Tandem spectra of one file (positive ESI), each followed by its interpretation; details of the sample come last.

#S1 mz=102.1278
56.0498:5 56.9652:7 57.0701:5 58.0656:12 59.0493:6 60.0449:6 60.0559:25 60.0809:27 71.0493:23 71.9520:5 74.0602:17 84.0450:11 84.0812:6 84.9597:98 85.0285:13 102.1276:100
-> Ion C6H16N+, likely [M+H]+ of C6H15N; structure open. It comes off at 476 s.

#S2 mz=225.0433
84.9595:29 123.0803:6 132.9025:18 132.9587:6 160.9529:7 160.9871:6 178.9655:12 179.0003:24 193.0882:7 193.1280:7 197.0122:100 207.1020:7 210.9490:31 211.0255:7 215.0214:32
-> Reads as metal adduct ion. This scan alone may not settle the call. It comes off at 476 s.

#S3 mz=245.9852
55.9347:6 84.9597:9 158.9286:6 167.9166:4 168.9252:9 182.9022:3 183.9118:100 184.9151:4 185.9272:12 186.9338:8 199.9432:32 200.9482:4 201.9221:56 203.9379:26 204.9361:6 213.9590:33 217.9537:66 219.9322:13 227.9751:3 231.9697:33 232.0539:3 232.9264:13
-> Reads as inorganic or metal-containing ion. It comes off at 476 s.

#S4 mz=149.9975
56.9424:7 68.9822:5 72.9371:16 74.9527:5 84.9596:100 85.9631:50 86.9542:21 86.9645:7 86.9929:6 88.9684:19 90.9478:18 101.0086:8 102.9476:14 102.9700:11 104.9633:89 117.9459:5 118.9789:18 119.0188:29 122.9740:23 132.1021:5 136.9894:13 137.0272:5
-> Reads as inorganic or metal-containing ion. It comes off at 476 s.

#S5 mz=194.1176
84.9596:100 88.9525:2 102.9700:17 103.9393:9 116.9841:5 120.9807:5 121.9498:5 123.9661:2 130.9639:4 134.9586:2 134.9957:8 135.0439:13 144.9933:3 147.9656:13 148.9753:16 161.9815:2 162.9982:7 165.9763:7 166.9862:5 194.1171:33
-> Best ion formula, uncertain: C11H16NO2+. The call may need more than this one scan. Some main peaks are unassigned, so the spectrum may be mixed. It comes off at 476 s.

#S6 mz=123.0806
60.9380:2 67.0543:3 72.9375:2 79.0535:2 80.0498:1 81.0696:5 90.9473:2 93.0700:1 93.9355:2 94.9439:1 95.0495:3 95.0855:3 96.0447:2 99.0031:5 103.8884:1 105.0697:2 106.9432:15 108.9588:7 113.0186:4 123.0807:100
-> Ion C8H11O+, likely [M+H]+ of C8H10O; structure open. It comes off at 476 s.

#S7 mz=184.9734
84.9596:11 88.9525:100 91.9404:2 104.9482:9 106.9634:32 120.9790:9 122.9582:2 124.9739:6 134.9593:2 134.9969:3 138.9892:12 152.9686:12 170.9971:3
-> Reads as inorganic or metal-containing ion. It comes off at 477 s.

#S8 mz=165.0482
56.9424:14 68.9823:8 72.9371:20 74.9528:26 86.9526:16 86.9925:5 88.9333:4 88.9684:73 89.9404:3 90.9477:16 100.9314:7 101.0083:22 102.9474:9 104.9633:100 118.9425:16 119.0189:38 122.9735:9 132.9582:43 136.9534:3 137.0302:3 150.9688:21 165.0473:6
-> Reads as inorganic or metal-containing ion. It comes off at 477 s.

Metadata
Source given for the study: Mus musculus
Acquired on: Q Exactive HF
Study: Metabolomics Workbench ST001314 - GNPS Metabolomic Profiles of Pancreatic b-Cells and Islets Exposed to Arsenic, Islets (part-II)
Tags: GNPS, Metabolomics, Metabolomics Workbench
